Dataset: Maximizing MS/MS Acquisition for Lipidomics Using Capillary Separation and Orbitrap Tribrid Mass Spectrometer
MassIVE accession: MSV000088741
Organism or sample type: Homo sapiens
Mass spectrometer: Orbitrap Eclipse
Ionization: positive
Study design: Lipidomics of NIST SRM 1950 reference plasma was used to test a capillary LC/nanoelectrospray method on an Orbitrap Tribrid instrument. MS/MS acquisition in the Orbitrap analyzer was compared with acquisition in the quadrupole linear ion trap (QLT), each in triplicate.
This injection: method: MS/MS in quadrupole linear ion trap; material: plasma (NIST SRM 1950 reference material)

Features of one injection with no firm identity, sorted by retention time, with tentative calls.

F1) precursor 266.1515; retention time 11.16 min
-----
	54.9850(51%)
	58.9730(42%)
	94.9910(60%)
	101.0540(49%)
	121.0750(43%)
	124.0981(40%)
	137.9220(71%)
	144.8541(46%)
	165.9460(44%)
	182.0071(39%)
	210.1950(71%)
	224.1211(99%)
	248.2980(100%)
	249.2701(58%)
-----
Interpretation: Ion formula probably C13H25KNO2+. Another ion of the same compound would help confirm this. Much of the strong signal is not assigned to this ion.

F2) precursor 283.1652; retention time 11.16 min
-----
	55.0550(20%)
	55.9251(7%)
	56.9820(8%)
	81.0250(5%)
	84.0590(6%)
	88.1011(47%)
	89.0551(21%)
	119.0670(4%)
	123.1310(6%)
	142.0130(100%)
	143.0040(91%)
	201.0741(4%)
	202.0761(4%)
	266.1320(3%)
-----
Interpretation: Ion formula probably C14H23N2O4+. This scan alone may not settle the call. Much of the strong signal is not assigned to this ion.

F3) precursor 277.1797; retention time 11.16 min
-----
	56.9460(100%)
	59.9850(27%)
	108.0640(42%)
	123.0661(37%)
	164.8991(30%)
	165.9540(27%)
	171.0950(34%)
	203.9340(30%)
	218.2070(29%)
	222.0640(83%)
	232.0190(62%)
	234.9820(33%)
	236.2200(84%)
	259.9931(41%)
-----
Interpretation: Ion formula probably C17H25O3+. Another ion of the same compound would help confirm this. Much of the strong signal is not assigned to this ion.

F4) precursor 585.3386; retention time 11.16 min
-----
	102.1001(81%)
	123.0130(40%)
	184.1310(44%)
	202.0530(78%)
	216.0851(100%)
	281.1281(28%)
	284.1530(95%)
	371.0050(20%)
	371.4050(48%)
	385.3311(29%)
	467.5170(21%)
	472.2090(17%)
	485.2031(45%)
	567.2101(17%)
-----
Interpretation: Ion formula probably C29H49N2O10+.

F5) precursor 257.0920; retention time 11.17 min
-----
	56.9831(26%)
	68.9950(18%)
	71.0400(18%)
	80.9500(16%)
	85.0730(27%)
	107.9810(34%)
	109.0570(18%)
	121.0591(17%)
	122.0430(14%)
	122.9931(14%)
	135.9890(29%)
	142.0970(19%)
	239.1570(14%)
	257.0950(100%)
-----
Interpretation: No confident formula. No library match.

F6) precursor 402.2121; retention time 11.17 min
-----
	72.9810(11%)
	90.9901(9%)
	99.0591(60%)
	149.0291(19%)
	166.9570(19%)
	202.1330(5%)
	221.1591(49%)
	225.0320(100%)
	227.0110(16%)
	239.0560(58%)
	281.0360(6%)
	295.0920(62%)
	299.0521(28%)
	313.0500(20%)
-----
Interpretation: Likely siloxane background ion. This scan alone may not settle the call.

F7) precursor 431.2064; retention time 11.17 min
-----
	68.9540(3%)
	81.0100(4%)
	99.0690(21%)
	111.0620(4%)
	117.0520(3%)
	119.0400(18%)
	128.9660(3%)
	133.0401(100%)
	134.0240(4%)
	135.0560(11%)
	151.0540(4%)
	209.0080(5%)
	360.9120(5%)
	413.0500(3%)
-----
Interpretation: The ion is C24H31O7+. This scan alone may not settle the call. Much of the strong signal is not assigned to this ion.

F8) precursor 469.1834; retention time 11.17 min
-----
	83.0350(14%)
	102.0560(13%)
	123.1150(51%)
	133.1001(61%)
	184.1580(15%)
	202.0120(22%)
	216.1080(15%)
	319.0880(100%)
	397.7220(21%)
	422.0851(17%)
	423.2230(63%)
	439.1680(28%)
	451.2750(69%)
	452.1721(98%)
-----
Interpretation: Ion formula probably C24H30NaO8+.

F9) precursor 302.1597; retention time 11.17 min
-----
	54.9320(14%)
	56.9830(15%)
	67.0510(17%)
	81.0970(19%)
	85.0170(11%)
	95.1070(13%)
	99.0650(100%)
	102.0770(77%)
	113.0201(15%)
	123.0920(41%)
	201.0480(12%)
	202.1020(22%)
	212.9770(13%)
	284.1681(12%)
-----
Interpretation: The ion is C14H24NO6+. This scan alone may not settle the call.

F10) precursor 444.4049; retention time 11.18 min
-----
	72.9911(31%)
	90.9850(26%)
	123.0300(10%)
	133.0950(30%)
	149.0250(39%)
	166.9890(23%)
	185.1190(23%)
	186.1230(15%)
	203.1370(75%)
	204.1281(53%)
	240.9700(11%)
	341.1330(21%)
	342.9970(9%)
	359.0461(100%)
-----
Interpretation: Ion formula probably C26H54NO4+. Much of the strong signal is not assigned to this ion.

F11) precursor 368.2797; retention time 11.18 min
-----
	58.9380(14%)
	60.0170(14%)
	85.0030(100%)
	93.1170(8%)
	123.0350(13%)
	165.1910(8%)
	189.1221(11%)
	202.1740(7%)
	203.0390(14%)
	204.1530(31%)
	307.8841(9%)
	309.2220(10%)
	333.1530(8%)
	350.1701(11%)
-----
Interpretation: Ion formula probably C21H38NO4+.

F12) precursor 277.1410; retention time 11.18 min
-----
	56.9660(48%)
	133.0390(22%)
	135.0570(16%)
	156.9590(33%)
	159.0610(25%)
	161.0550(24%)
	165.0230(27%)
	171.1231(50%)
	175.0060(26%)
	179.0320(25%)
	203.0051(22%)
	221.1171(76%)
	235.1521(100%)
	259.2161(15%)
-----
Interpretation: No confident formula. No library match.

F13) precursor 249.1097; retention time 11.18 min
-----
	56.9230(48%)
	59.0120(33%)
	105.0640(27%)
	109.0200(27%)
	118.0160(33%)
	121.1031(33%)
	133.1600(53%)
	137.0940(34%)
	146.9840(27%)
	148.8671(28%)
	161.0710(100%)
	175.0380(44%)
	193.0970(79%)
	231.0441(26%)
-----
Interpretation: No confident formula. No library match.

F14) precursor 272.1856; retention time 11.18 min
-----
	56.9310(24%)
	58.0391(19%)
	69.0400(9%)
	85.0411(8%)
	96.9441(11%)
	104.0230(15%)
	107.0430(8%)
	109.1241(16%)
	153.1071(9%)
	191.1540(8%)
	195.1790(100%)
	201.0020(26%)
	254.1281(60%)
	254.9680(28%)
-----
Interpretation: Ion formula probably C14H26NO4+. Much of the strong signal is not assigned to this ion.

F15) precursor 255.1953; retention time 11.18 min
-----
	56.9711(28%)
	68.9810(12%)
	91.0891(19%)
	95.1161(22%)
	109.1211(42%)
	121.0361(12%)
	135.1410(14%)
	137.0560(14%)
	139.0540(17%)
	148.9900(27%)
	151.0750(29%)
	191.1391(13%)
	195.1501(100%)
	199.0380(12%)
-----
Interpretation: No confident formula. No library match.

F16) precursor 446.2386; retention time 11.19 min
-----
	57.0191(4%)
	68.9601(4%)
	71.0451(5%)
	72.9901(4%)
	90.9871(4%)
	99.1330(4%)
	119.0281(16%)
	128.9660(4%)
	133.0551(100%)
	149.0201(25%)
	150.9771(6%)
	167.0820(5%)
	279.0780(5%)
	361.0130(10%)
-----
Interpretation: Ion formula probably C21H36NO9+. This scan alone may not settle the call. Much of the strong signal is not assigned to this ion.

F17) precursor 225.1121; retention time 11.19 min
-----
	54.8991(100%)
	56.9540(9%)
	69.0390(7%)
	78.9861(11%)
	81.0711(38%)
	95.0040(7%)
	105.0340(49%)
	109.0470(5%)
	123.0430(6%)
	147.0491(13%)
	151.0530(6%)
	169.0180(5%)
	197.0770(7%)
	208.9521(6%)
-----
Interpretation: The ion is C12H17O4+. This scan alone may not settle the call.

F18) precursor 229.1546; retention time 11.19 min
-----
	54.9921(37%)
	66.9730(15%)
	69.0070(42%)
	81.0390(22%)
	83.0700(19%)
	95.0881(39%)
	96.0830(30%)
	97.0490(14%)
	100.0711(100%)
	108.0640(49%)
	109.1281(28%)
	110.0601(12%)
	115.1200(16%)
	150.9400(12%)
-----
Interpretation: Ion formula probably C11H21N2O3+. This scan alone may not settle the call.

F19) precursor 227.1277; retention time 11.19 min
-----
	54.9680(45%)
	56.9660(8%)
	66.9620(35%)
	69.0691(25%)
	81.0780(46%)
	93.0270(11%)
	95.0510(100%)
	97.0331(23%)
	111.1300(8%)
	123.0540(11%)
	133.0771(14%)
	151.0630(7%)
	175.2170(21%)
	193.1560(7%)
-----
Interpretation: The ion is C12H19O4+. This scan alone may not settle the call. Much of the strong signal is not assigned to this ion.

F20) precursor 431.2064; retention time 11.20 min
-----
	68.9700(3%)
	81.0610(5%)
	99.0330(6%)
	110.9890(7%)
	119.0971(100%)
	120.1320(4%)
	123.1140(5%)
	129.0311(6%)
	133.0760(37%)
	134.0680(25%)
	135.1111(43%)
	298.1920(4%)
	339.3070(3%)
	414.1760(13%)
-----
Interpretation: The ion is C24H31O7+. This scan alone may not settle the call. Much of the strong signal is not assigned to this ion.

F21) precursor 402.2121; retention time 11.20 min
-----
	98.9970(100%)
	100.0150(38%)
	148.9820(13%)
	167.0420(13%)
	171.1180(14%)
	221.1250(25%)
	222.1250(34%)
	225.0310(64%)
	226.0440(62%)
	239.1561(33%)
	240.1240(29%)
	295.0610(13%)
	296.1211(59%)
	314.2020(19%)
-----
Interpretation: Likely siloxane background ion. This scan alone may not settle the call.

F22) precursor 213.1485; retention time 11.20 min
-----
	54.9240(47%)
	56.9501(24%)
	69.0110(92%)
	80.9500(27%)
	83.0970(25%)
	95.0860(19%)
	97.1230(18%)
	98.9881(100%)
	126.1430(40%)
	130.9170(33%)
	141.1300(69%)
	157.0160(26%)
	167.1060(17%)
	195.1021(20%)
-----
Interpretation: Ion formula probably C12H21O3+. Much of the strong signal is not assigned to this ion.

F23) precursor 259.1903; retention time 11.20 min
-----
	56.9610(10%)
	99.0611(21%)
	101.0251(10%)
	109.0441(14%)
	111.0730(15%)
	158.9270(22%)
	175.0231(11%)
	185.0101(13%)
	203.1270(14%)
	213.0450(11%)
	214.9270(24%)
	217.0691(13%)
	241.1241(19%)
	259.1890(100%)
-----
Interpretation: Neutral losses: C4H8 to 203.1270. No confident formula. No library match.

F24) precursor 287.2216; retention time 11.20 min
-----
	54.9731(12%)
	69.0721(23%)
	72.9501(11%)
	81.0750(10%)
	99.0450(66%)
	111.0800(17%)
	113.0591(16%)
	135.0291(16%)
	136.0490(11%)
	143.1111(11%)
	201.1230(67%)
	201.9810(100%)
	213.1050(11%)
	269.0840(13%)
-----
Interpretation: Ion formula probably C16H31O4+. Much of the strong signal is not assigned to this ion.

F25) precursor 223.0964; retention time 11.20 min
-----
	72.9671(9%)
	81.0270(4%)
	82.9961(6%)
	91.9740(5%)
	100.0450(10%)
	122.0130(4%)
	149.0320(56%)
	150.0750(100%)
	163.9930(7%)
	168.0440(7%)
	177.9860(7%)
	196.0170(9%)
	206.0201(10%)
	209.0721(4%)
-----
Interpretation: Ion formula probably C12H15O4+. Much of the strong signal is not assigned to this ion.

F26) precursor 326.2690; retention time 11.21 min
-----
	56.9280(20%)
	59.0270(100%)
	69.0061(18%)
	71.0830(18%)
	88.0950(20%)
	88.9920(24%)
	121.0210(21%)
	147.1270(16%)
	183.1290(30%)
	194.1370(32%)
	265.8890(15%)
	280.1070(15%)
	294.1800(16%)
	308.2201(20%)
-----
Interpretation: Ion formula probably C19H36NO3+. Much of the strong signal is not assigned to this ion.

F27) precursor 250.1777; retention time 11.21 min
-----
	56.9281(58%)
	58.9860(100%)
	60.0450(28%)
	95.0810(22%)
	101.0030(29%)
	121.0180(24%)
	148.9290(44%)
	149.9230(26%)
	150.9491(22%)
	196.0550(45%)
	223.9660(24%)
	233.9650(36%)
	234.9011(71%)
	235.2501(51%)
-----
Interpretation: Ion formula probably C13H25NNaO2+. Another ion of the same compound would help confirm this. Much of the strong signal is not assigned to this ion.

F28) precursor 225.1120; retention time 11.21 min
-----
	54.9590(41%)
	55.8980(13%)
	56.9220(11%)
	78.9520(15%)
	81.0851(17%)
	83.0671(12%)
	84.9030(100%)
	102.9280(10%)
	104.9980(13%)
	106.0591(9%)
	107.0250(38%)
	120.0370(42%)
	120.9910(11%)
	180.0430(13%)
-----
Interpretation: The ion is C12H17O4+. This scan alone may not settle the call. Much of the strong signal is not assigned to this ion.

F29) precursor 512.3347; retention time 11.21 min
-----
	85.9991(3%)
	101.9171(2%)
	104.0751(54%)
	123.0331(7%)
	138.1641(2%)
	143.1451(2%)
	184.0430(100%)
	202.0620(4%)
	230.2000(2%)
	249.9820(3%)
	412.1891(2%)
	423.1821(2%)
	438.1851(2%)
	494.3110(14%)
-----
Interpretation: Ion formula probably C24H51NO8P+.
